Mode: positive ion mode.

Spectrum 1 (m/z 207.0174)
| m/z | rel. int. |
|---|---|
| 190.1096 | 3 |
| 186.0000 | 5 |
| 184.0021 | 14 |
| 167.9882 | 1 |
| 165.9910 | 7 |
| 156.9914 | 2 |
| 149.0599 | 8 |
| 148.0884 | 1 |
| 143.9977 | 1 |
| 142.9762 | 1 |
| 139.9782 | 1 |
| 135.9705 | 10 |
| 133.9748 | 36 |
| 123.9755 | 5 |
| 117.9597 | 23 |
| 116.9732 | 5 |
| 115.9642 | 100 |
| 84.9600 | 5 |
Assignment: Reads as inorganic or metal-containing ion. Confidence 0.80. RT = 5.1 min

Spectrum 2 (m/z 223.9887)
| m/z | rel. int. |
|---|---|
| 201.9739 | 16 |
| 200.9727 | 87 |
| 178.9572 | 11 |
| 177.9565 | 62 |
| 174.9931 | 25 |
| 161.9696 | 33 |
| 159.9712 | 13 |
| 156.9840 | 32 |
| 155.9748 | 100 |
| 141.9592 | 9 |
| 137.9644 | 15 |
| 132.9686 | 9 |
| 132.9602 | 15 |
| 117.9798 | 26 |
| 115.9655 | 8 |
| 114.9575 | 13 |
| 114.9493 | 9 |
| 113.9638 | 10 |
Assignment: Reads as inorganic or metal-containing ion. Confidence 0.80. RT = 5.1 min

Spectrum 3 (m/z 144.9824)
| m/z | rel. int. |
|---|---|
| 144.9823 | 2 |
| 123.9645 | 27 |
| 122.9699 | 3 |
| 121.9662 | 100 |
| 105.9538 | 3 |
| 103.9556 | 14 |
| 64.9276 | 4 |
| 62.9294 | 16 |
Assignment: Reads as inorganic or metal-containing ion. Confidence 0.80. RT = 5.1 min

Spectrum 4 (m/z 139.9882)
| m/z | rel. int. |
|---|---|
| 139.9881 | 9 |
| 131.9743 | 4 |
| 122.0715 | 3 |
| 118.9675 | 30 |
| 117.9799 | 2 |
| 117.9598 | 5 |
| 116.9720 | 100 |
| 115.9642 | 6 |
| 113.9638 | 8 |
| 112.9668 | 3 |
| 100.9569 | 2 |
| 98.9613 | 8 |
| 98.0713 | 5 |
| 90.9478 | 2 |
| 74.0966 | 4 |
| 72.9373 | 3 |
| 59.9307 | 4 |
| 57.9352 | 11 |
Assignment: Reads as inorganic or metal-containing ion. Confidence 0.80. RT = 5.1 min

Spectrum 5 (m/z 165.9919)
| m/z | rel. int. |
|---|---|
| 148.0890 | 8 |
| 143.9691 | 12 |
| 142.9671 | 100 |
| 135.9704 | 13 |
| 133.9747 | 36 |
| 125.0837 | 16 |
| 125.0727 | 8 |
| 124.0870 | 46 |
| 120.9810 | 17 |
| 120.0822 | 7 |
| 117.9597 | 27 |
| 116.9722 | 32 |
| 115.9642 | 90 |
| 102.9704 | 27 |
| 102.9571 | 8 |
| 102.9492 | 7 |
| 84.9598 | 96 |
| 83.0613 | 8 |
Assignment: Reads as inorganic or metal-containing ion. This scan alone may not settle the call. Confidence 0.69. RT = 5.1 min

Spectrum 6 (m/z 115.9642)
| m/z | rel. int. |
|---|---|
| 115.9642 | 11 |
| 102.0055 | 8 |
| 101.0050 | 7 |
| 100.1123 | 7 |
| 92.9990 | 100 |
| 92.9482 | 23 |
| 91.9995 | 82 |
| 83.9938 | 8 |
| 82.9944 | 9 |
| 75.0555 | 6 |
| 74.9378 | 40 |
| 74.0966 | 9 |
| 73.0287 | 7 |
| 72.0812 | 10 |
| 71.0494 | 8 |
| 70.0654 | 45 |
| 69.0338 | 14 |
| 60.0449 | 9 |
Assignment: Formula: undetermined. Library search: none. RT = 5.2 min

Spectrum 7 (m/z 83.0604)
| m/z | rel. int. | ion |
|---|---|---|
| 83.0605 | 50 | precursor |
| 74.0967 | 1 |  |
| 57.0533 | 4 |  |
| 56.0500 | 100 | C3H6N+ |
| 55.0547 | 1 |  |
Assignment: Ion C4H7N2+, likely [M+H]+ of C4H6N2; structure open. Confidence 0.83. RT = 5.2 min.
Structure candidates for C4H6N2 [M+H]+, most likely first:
15% Fomepizole, Cc1cn[nH]c1
8% 4-methylimidazole, Cc1cnc[nH]1
8% 1-Methylimidazole, Cn1ccnc1
4% 2-Methylimidazole, Cc1ncc[nH]1
65% not listed

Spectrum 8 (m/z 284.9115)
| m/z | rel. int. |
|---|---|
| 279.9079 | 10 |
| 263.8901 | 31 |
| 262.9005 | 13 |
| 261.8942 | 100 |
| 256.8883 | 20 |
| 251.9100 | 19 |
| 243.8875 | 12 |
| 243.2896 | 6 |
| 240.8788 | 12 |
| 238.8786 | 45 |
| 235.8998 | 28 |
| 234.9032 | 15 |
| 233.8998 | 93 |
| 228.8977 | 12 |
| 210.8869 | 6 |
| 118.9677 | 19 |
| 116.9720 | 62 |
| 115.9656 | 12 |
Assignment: Reads as inorganic or metal-containing ion. Confidence 0.80. RT = 5.2 min

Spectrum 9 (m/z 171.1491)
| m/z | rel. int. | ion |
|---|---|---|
| 171.1492 | 100 | precursor |
| 149.9405 | 19 |  |
| 148.9705 | 8 |  |
| 148.9449 | 2 |  |
| 131.9315 | 4 |  |
| 130.0511 | 1 |  |
| 126.0926 | 1 |  |
| 121.9588 | 4 |  |
| 102.0926 | 1 |  |
| 101.0718 | 1 |  |
| 90.9041 | 4 |  |
| 90.0747 | 2 |  |
| 89.0709 | 77 | C3H9N2O+ |
| 83.0856 | 16 | C6H11+ |
| 83.0499 | 1 |  |
| 73.0484 | 3 |  |
| 72.0446 | 54 | C3H6NO+ |
| 55.0551 | 6 | C4H7+ |
Assignment: Ion C9H19N2O+, likely [M+H]+ of C9H18N2O; structure open. Confidence 0.87. RT = 5.2 min.
Structure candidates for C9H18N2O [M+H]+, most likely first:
27% 3-Cyclohexyl-1,1-dimethylurea, CN(C)C(=O)NC1CCCCC1
73% not listed

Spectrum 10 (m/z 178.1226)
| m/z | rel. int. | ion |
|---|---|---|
| 178.1228 | 100 | precursor |
| 155.9748 | 12 |  |
| 155.9355 | 4 |  |
| 139.9883 | 6 |  |
| 138.9814 | 3 |  |
| 137.9660 | 3 |  |
| 137.0825 | 13 | C8H11NO+• |
| 136.0885 | 3 |  |
| 132.9596 | 1 |  |
| 128.9520 | 1 |  |
| 120.0543 | 6 |  |
| 119.0493 | 49 | C8H7O+ |
| 116.9719 | 14 |  |
| 110.0723 | 2 |  |
| 95.0612 | 4 |  |
| 91.0542 | 13 | C7H7+ |
| 88.0215 | 7 |  |
| 58.0656 | 21 | C3H8N+ |
Assignment: Ion C11H16NO+, likely [M]+ of C11H16NO; structure open. This scan alone may not settle the call. Confidence 0.71. RT = 5.2 min.
Structure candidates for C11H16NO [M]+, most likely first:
30% (2-formylphenyl)methyl-trimethylazanium, C[N+](C)(C)Cc1ccccc1C=O
17% trimethyl(phenacyl)azanium, C[N+](C)(C)CC(=O)c1ccccc1
15% (3-formylphenyl)methyl-trimethylazanium, C[N+](C)(C)Cc1cccc(C=O)c1
4% (4-formylphenyl)methyl-trimethylazanium, C[N+](C)(C)Cc1ccc(C=O)cc1
34% not listed

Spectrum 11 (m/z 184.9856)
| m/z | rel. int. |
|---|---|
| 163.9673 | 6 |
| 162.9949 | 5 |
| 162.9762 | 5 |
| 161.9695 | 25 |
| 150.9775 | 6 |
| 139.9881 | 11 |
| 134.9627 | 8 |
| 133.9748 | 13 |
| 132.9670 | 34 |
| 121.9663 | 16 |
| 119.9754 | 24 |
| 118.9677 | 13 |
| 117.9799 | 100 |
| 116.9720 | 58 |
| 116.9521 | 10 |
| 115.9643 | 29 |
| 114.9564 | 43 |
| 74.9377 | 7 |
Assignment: Reads as inorganic or metal-containing ion. Confidence 0.80. RT = 5.2 min

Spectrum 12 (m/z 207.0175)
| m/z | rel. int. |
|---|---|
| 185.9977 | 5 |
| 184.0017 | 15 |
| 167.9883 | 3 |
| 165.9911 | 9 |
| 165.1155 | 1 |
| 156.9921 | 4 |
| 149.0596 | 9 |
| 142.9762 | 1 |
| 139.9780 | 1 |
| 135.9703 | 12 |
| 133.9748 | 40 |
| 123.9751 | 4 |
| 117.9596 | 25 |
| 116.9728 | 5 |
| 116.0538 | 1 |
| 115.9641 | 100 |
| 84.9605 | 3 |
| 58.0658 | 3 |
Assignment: Reads as inorganic or metal-containing ion. Confidence 0.80. RT = 5.2 min

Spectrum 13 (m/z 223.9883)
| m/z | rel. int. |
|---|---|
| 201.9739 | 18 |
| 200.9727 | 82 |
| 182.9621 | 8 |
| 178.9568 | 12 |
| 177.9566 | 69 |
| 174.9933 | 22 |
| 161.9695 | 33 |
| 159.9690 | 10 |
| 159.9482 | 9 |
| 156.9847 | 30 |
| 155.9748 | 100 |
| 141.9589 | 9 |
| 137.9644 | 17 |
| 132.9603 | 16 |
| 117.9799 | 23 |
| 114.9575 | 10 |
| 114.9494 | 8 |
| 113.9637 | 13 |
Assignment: Reads as inorganic or metal-containing ion. Confidence 0.80. RT = 5.3 min

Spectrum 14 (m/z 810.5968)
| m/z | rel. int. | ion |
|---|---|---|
| 628.5494 | 2 |  |
| 627.5331 | 6 | C41H71O4+ |
| 605.5588 | 2 |  |
| 341.3093 | 2 |  |
| 185.0791 | 3 |  |
| 184.0736 | 100 | C5H15NO4P+ |
| 146.9819 | 48 |  |
| 125.0014 | 3 |  |
| 109.1023 | 3 |  |
| 97.1021 | 2 |  |
| 95.0855 | 6 | C7H11+ |
| 86.0964 | 27 | C5H12N+ |
| 83.0864 | 3 |  |
| 81.0700 | 3 |  |
| 71.0864 | 3 |  |
| 69.0707 | 3 |  |
| 67.0550 | 2 |  |
| 57.0704 | 3 |  |
Assignment: Ion C46H85NO8P+, likely [M+H]+ of C46H84NO8P; structure open. Likely class: Glycerophospholipids. Confidence 0.90. RT = 5.3 min

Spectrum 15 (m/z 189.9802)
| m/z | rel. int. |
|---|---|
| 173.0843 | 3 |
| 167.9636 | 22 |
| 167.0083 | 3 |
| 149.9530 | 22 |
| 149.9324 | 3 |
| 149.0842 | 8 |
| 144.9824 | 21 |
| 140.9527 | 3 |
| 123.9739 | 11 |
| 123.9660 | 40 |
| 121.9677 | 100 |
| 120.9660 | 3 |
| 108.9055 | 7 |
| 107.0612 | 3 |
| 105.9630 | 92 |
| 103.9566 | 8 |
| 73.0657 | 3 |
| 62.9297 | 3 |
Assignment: Reads as inorganic or metal-containing ion. Confidence 0.80. RT = 5.3 min

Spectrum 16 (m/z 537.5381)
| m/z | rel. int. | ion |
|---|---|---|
| 537.5380 | 4 | precursor |
| 300.3083 | 5 |  |
| 299.3045 | 22 | C18H39N2O+ |
| 284.2894 | 1 |  |
| 283.2816 | 23 |  |
| 282.2778 | 100 | C18H36NO+ |
| 282.2493 | 5 |  |
| 281.2946 | 29 | C18H37N2+ |
| 57.0708 | 1 |  |
Assignment: Tentatively N-[2-(hexadecanoylamino)ethyl]hexadecanamide, CCCCCCCCCCCCCCCC(=O)NCCNC(=O)CCCCCCCCCCCCCCC or a related isomer (C34H68N2O2, [M+H]+). Likely class: Fatty Acyls. Confidence 0.68. RT = 5.3 min.
Structure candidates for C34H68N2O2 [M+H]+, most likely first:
68% N-[2-(hexadecanoylamino)ethyl]hexadecanamide, CCCCCCCCCCCCCCCC(=O)NCCNC(=O)CCCCCCCCCCCCCCC
32% not listed

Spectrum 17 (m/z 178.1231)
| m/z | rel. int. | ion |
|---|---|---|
| 178.1227 | 100 | precursor |
| 155.9769 | 13 |  |
| 155.9357 | 3 |  |
| 141.9605 | 2 |  |
| 139.9899 | 7 |  |
| 138.9821 | 4 |  |
| 137.0841 | 19 | C8H11NO+• |
| 137.0727 | 3 |  |
| 136.0891 | 3 |  |
| 131.9761 | 3 |  |
| 120.0551 | 5 |  |
| 119.0493 | 47 | C8H7O+ |
| 116.9720 | 13 |  |
| 97.0765 | 2 |  |
| 95.0605 | 4 |  |
| 91.0542 | 12 | C7H7+ |
| 88.0226 | 7 |  |
| 58.0656 | 23 | C3H8N+ |
Assignment: Ion C11H16NO+, likely [M]+ of C11H16NO; structure open. Confidence 0.73. RT = 5.4 min.
Structure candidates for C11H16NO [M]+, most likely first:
34% (2-formylphenyl)methyl-trimethylazanium, C[N+](C)(C)Cc1ccccc1C=O
18% trimethyl(phenacyl)azanium, C[N+](C)(C)CC(=O)c1ccccc1
16% (3-formylphenyl)methyl-trimethylazanium, C[N+](C)(C)Cc1cccc(C=O)c1
5% (4-formylphenyl)methyl-trimethylazanium, C[N+](C)(C)Cc1ccc(C=O)cc1
27% not listed

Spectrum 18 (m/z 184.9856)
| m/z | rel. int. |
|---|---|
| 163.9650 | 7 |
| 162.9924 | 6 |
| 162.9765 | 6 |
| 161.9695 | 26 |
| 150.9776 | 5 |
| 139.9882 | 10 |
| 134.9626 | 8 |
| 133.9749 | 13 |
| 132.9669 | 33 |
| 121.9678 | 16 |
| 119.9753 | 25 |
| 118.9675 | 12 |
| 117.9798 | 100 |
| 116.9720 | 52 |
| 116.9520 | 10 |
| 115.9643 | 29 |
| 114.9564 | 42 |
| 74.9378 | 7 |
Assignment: Reads as inorganic or metal-containing ion. Confidence 0.80. RT = 5.4 min

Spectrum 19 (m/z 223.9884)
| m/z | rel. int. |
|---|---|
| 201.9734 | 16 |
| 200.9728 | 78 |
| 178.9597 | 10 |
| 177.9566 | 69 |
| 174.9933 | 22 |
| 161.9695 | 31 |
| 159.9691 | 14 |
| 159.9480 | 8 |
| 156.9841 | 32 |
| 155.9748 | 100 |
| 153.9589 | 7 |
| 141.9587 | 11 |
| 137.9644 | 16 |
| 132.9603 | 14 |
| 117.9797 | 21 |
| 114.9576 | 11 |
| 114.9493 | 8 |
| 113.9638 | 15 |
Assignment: Reads as inorganic or metal-containing ion. Confidence 0.80. RT = 5.4 min

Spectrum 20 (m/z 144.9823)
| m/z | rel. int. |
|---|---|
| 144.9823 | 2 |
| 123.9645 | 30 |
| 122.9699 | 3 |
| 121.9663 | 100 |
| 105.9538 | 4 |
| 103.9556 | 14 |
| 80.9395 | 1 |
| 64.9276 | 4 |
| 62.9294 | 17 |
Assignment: Reads as inorganic or metal-containing ion. Confidence 0.80. RT = 5.4 min

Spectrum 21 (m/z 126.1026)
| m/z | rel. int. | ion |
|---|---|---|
| 126.1027 | 83 | precursor |
| 116.9720 | 20 |  |
| 111.0918 | 100 |  |
| 109.0761 | 45 | C6H9N2+ |
| 86.0839 | 10 |  |
| 85.0761 | 62 | C4H9N2+ |
| 84.9597 | 23 |  |
| 84.0809 | 10 | C5H10N+ |
| 84.0557 | 11 | C3H6N3+ |
| 83.0605 | 19 | C4H7N2+ |
| 82.0653 | 21 | C5H8N+ |
| 81.0448 | 9 | C4H5N2+ |
| 70.0654 | 53 | C4H8N+ |
| 68.0498 | 42 | C4H6N+ |
| 59.0608 | 50 | C2H7N2+ |
| 58.0656 | 14 | C3H8N+ |
| 57.9353 | 12 |  |
| 56.0499 | 8 | C3H6N+ |
Assignment: Ion formula C6H12N3+; adduct and structure open. Confidence 1.00. RT = 5.5 min

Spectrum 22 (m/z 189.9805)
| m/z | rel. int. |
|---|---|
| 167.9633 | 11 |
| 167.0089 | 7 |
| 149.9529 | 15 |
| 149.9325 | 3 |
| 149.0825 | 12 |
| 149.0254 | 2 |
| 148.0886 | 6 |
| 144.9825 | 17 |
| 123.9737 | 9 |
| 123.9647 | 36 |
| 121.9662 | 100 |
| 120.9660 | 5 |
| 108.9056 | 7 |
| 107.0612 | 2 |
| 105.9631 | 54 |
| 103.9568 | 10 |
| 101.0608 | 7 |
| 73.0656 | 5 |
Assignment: Reads as inorganic or metal-containing ion. Confidence 0.80. RT = 5.5 min

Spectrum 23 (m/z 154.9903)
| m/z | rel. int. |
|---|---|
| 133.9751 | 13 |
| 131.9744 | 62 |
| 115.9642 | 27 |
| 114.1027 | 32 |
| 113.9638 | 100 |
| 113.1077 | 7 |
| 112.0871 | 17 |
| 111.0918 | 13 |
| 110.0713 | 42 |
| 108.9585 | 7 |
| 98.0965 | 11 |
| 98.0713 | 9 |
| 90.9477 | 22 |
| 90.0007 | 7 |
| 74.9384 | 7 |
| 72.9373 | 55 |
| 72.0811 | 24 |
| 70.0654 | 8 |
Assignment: Likely iron adduct ion: FeC4H7N2O+. Confidence 0.95. RT = 5.5 min

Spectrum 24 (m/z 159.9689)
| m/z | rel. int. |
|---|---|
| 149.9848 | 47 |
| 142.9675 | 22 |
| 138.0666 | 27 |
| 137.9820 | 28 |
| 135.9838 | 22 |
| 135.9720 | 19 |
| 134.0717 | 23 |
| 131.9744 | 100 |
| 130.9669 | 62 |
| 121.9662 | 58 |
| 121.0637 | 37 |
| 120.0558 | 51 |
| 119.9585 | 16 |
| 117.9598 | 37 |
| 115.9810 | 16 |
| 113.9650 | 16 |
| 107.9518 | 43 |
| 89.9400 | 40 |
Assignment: Reads as inorganic or metal-containing ion. Confidence 0.80. RT = 5.5 min

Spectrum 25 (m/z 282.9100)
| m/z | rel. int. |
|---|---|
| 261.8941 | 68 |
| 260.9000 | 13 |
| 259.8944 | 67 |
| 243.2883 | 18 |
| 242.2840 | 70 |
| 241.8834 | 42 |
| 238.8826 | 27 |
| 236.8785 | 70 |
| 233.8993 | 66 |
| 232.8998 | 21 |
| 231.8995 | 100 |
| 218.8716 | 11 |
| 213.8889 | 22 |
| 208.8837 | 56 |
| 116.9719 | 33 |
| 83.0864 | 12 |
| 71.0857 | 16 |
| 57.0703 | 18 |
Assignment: Reads as inorganic or metal-containing ion. Confidence 0.80. RT = 5.5 min

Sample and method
MS platform: Q-Exactive
Sample: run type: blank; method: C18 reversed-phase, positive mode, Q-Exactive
Project: Mouse Blood Metabolites
Repository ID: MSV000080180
